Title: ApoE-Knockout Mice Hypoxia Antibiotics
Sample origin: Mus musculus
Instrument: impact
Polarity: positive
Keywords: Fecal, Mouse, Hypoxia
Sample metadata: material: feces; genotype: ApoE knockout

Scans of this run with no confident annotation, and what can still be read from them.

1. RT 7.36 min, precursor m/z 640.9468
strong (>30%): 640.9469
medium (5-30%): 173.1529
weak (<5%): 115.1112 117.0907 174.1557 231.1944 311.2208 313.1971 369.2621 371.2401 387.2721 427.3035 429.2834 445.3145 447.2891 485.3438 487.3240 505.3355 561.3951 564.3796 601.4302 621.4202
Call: Small ions: 173.1529 C10H21O2+, 117.0907 C6H13O2+, 115.1112 C7H15O+. No formula scored well. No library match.

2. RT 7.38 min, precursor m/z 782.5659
strong (>30%): 146.9809 [C2H5NaO4P+] 184.0735 [C5H15NO4P+]
medium (5-30%): 86.0959 [C5H12N+] 164.9925 [C2H7NaO5P+] 575.5027 [C37H67O4+] 576.5050 577.5181 [C37H69O4+] 597.4825 598.4857 599.4965 [C37H68NaO4+] 600.5083 721.4767 722.4802 723.4920 [C39H73NaO8P+] 724.4951 780.5515 782.5642 [precursor]
weak (<5%): 97.1015 185.0744 467.2540 578.5182 725.5013
Call: Best ion formula, uncertain: C42H82NNaO8P+.

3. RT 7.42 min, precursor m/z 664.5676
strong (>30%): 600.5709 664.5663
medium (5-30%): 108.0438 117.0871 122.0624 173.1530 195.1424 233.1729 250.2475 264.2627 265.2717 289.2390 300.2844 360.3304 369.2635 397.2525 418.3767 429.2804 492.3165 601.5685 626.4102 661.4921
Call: Small ions: 173.1530 C10H21O2+, 108.0438 C6H6NO+. No formula scored well. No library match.

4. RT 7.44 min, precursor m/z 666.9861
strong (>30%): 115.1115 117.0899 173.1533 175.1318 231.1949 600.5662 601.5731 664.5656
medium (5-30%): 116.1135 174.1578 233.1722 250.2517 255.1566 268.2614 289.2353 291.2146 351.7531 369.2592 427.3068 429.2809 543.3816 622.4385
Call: Small ions: 173.1533 C10H21O2+, 115.1115 C7H15O+. No formula scored well. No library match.

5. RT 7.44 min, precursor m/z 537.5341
strong (>30%): 282.2789 [C18H36NO+]
medium (5-30%): 281.2944 [C18H37N2+] 283.2815 299.3012
weak (<5%): 109.0832 110.1047 156.1005 187.1360 188.1676 227.1067 254.2481 264.2743 265.2788 283.3252 284.2848 300.3105 311.3248 534.5782
Call: Tentatively N-[2-(hexadecanoylamino)ethyl]hexadecanamide, CCCCCCCCCCCCCCCC(=O)NCCNC(=O)CCCCCCCCCCCCCCC or a related isomer (C34H68N2O2, [M+H]+). This scan alone may not settle the call.
Possible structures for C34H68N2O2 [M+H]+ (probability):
- 70% N-[2-(hexadecanoylamino)ethyl]hexadecanamide, CCCCCCCCCCCCCCCC(=O)NCCNC(=O)CCCCCCCCCCCCCCC
- 30% not listed

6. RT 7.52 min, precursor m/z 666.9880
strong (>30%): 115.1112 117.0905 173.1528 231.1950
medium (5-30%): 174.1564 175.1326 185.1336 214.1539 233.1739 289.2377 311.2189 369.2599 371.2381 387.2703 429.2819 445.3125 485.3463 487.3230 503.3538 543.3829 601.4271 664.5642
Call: Small ions: 173.1528 C10H21O2+, 117.0905 C6H13O2+, 115.1112 C7H15O+. No formula scored well. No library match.

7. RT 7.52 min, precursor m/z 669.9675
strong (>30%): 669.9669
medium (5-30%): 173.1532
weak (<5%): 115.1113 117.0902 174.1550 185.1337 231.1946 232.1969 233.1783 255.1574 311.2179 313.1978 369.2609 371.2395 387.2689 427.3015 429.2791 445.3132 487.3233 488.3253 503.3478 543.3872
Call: Small ions: 173.1532 C10H21O2+, 117.0902 C6H13O2+, 115.1113 C7H15O+. No formula scored well. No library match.

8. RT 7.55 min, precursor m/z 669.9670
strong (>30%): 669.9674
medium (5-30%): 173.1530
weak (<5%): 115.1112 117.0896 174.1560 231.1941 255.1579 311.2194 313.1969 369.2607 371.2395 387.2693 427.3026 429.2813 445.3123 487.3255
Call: Small ions: 173.1530 C10H21O2+, 115.1112 C7H15O+. No formula scored well. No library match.

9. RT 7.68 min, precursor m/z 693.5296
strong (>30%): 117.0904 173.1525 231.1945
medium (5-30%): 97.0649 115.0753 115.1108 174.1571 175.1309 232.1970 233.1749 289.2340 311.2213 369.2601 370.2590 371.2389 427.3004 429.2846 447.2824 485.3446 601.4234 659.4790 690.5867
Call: Small ions: 117.0904 C6H13O2+, 115.0753 C6H11O2+, 97.0649 C6H9O+. No formula scored well. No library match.

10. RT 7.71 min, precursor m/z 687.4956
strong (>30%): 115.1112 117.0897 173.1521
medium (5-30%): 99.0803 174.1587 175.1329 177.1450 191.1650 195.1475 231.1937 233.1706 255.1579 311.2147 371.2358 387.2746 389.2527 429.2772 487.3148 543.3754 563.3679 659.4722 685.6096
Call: Small ions: 115.1112 C7H15O+, 99.0803 C6H11O+. No formula scored well. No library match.

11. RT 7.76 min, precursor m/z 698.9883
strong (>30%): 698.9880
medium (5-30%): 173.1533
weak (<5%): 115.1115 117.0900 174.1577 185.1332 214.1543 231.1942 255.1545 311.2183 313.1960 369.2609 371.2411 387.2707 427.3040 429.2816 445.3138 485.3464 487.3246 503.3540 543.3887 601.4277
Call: Small ions: 173.1533 C10H21O2+, 115.1115 C7H15O+. No formula scored well. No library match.

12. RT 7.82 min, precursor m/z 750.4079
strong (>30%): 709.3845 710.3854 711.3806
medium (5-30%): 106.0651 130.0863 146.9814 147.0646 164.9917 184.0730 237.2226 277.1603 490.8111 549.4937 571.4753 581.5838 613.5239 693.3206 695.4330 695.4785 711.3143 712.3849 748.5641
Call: Small ions: 147.0646 C6H11O4+, 130.0863 C6H12NO2+, 106.0651 C7H8N+. No formula scored well. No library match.

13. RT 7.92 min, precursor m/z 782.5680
strong (>30%): 146.9811 [C2H5NaO4P+] 184.0726 597.4857 [C39H65O4+]
medium (5-30%): 86.0955 [C5H12N+] 147.9867 164.9914 [C2H7NaO5P+] 185.0766 467.2499 [C23H41NaO6P+] 575.5020 [C37H67O4+] 576.5124 [C40H66NO+] 577.5157 578.5241 598.4874 599.5024 [C39H67O4+] 600.5092 721.4814 722.4725 723.4882 [C39H73NaO8P+] 724.5037 780.1888 780.5525 782.5671 [precursor]
Call: Best ion formula, uncertain: C42H82NNaO8P+. Class: Glycerophospholipids.

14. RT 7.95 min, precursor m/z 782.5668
strong (>30%): 146.9821 [C2H5NaO4P+] 184.0730
medium (5-30%): 86.0958 [C5H12N+] 164.9933 185.0772 239.2364 [C16H31O+] 575.5018 [C37H67O4+] 576.5106 577.5187 578.5165 597.4852 598.4810 599.5015 [C39H67O4+] 600.5070 721.4761 722.4703 723.4954 724.4945 780.5406 782.5646 [precursor]
weak (<5%): 467.2495 601.5099
Call: Best ion formula, uncertain: C42H82NNaO8P+. Class: Glycerophospholipids.

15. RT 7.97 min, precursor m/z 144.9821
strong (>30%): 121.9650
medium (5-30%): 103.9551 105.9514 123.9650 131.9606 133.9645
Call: Likely inorganic or metal-containing ion.

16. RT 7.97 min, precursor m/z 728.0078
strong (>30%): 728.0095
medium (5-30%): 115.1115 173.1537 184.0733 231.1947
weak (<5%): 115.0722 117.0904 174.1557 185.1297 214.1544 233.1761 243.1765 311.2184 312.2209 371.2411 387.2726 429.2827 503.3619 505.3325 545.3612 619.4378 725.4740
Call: Small ions: 117.0904 C6H13O2+, 115.1115 C7H15O+. No formula scored well. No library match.

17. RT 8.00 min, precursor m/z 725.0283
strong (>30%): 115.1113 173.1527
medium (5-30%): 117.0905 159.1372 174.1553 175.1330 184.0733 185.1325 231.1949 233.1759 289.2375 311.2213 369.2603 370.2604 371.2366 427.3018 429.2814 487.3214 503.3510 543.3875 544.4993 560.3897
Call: Small ions: 173.1527 C10H21O2+, 159.1372 C9H19O2+, 117.0905 C6H13O2+, 115.1113 C7H15O+. No formula scored well. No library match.

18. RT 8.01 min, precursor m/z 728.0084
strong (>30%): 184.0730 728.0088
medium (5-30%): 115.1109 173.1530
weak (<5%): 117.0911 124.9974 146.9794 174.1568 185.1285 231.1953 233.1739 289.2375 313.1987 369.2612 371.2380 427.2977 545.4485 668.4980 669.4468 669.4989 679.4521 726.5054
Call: Small ions: 173.1530 C10H21O2+, 117.0911 C6H13O2+, 115.1109 C7H15O+. No formula scored well. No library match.

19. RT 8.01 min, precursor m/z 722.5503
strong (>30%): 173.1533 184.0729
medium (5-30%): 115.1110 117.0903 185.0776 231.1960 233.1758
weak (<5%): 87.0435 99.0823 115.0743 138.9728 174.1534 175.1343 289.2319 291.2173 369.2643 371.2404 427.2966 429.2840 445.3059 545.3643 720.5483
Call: Small ions: 173.1533 C10H21O2+, 117.0903 C6H13O2+, 115.1110 C7H15O+. No formula scored well. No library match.
